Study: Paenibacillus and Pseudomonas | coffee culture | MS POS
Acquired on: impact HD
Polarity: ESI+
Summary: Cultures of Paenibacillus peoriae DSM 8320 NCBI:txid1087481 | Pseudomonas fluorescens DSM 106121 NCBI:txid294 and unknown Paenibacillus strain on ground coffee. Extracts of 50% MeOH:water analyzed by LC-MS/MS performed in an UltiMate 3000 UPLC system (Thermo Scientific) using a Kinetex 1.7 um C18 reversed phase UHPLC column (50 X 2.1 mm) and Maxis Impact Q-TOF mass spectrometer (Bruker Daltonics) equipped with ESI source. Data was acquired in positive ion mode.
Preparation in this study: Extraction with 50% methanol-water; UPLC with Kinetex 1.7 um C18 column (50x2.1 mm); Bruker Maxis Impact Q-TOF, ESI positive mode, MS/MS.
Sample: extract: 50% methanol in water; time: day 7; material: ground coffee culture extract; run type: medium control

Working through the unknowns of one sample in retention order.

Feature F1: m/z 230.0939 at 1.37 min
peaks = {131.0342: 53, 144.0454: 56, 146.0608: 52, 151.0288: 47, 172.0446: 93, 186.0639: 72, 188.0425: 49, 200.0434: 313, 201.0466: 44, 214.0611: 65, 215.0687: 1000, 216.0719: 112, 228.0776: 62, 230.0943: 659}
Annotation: Best ion formula, uncertain: C12H12N3O2+.
Fragment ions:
230.0943 precursor
215.0687 C11H9N3O2+•
214.0611 C11H8N3O2+ loss of CH4
146.0608 C9H8NO+ loss of C3H4N2O
144.0454 C9H6NO+ loss of C3H6N2O

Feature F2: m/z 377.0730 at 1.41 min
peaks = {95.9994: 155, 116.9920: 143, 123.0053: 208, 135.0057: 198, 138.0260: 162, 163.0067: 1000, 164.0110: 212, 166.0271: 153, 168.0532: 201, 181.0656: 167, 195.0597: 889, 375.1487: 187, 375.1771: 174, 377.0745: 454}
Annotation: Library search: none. No confident formula.

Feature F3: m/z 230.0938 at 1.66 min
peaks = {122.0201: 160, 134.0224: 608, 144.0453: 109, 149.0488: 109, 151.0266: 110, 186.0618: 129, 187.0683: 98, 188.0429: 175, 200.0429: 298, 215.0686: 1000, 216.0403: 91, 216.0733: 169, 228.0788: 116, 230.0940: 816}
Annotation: Best ion formula, uncertain: C12H12N3O2+.

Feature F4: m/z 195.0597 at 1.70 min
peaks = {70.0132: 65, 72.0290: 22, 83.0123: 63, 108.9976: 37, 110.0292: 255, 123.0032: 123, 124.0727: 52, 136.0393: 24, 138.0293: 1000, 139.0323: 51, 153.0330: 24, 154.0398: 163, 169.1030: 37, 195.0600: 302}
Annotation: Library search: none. No confident formula.

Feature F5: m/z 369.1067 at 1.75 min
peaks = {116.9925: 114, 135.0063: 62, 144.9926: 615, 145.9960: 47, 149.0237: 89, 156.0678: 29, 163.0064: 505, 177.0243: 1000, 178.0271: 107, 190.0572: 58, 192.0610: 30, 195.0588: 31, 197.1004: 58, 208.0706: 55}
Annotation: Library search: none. Ranked ion formulas (unconfirmed): C17H16F3N2O4+ (100% of fragment height).

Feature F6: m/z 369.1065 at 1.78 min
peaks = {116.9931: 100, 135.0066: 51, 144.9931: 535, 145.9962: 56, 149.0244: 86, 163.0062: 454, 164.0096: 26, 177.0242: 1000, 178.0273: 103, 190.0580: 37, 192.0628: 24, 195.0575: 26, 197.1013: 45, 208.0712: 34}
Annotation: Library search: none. Ranked ion formulas (unconfirmed): C17H16F3N2O4+ (98% of fragment height).

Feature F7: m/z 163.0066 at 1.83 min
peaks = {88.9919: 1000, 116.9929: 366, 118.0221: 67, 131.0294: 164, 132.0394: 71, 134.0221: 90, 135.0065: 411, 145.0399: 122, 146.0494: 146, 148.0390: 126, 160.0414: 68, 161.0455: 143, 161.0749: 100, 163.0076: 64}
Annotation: Likely metal adduct ion.

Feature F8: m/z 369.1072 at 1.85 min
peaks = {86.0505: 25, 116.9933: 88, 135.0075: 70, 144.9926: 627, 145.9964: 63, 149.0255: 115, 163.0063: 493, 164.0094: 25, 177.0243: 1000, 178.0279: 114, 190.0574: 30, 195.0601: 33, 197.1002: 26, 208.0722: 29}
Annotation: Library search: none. Ranked ion formulas (unconfirmed): C17H16F3N2O4+ (90% of fragment height).

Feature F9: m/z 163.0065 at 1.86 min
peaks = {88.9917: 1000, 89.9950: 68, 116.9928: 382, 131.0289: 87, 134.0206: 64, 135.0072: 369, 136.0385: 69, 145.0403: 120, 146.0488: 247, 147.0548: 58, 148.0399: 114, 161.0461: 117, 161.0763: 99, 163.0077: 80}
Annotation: Likely metal adduct ion.

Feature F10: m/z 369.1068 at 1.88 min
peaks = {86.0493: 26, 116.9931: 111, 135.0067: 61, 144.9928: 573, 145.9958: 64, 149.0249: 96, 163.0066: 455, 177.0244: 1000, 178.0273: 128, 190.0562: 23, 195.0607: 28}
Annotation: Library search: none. Ranked ion formulas (unconfirmed): C17H16F3N2O4+ (95% of fragment height).

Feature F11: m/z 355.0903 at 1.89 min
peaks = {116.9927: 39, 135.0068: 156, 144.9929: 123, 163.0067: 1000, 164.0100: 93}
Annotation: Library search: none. Ranked ion formulas (unconfirmed): C16H14F3N2O4+ (96% of fragment height); C11H20N2O9P+ (91% of fragment height).

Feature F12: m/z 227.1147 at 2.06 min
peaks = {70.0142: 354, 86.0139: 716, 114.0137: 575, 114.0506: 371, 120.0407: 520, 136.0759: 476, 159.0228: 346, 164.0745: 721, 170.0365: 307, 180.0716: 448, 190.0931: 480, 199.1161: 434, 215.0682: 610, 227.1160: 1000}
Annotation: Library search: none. No confident formula.

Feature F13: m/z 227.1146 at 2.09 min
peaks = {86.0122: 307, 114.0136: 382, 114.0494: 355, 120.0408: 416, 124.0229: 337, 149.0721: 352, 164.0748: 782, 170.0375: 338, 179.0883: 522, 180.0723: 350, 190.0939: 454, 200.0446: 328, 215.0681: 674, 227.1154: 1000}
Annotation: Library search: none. No confident formula.

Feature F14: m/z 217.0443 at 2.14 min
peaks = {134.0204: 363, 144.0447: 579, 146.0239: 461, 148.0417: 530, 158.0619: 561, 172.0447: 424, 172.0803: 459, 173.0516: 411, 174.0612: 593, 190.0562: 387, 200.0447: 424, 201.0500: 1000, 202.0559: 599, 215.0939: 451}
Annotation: Likely inorganic or metal-containing ion. A better scan would help confirm this.

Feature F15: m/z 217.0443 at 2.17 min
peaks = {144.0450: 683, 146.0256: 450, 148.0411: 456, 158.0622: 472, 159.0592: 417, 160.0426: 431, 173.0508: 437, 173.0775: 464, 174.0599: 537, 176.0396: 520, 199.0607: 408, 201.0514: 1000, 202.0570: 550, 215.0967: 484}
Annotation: Likely inorganic or metal-containing ion. A better scan would help confirm this.

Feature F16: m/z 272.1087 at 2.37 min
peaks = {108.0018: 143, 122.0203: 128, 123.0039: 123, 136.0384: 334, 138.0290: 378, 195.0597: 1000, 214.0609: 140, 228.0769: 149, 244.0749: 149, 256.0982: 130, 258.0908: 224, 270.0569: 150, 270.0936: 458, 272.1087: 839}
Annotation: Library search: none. No confident formula.

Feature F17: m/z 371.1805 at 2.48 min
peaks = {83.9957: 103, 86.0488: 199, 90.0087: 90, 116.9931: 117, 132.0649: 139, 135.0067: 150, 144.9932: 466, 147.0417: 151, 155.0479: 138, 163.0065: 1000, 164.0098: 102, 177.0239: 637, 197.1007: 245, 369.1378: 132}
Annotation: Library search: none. No confident formula. Fragments with one fitting formula: 132.0649 C5H10NO3+.

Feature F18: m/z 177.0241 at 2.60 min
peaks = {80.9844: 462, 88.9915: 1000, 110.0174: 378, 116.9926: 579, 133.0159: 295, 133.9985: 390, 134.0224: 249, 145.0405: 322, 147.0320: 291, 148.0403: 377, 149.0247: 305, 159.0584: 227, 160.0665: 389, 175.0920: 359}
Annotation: Probably not a sample metabolite as such: calcium adduct ion, CaC5H12NOCl+.

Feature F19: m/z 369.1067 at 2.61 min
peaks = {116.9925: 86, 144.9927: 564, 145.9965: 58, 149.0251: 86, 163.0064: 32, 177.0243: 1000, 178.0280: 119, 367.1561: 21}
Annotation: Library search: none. Ranked ion formulas (unconfirmed): C17H16F3N2O4+ (94% of fragment height).

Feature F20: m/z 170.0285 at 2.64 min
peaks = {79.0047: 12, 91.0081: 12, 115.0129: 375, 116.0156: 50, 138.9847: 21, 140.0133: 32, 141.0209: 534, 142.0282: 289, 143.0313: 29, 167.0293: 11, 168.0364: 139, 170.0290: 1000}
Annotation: Probably not a sample metabolite as such: calcium adduct ion, CaC9H8N+.

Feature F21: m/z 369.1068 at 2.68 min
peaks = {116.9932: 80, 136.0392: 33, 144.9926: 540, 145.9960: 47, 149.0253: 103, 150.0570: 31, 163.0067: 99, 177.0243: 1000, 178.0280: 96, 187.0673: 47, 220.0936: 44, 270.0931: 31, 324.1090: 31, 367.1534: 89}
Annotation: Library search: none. Ranked ion formulas (unconfirmed): C17H16F3N2O4+ (89% of fragment height).

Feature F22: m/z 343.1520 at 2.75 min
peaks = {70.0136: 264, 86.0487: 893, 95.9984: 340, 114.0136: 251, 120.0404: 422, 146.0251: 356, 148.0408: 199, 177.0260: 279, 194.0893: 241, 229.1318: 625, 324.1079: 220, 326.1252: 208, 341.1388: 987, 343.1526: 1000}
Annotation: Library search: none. No confident formula. Mass differences fit NH3 to 326.1252.

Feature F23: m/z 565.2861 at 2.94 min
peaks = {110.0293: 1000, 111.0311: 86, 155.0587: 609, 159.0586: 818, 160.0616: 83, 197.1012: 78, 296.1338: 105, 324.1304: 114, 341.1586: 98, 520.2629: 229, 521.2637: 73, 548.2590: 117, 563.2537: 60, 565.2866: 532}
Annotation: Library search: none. No confident formula. Mass differences fit NH3 to 548.2590, CH3NO to 520.2629.

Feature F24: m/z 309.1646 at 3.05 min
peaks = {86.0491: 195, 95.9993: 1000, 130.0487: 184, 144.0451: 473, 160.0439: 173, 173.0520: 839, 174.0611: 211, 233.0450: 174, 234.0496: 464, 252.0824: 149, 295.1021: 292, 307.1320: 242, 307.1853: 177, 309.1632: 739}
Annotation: Probably not a sample metabolite as such: calcium adduct ion, CaC10H29N4O2S+.

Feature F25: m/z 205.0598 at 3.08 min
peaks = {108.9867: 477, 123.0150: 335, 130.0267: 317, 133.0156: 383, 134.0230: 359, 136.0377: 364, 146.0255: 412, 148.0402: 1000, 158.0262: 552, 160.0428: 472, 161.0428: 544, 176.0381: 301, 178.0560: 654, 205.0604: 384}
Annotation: Best ion formula, uncertain: C10H9N2O3+. This spectrum alone may not be enough to confirm it. Some main peaks are unassigned, so the spectrum may be mixed.

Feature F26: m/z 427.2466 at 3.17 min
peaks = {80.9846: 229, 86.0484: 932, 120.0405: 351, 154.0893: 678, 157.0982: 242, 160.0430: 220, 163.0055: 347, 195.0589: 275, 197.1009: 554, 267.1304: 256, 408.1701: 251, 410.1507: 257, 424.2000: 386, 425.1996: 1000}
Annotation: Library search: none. No confident formula.

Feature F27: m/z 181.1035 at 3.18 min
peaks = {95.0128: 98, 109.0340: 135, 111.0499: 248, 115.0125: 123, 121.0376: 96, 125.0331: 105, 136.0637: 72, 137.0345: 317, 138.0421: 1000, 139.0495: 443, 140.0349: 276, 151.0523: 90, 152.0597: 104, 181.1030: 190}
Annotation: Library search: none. No confident formula.

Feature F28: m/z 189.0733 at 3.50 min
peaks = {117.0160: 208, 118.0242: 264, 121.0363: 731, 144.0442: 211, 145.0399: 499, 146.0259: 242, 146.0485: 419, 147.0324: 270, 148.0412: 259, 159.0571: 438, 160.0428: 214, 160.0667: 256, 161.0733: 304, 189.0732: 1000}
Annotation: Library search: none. No confident formula.

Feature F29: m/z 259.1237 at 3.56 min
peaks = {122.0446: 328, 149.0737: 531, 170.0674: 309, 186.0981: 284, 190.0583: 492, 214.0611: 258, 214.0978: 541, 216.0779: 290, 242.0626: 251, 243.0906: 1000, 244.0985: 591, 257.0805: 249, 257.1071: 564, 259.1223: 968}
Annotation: Best ion formula, uncertain: C18H15N2+. Some main peaks are unassigned, so the spectrum may be mixed.
